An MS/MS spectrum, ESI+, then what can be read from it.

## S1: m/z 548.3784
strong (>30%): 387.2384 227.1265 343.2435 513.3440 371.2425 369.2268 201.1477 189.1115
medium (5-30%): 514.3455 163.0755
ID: Ion formula probably C26H55NNaO9+. This ion alone may not settle the call. It comes off at 6.6 min.

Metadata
Source given for the study: Homo sapiens
MS platform: maXis
Study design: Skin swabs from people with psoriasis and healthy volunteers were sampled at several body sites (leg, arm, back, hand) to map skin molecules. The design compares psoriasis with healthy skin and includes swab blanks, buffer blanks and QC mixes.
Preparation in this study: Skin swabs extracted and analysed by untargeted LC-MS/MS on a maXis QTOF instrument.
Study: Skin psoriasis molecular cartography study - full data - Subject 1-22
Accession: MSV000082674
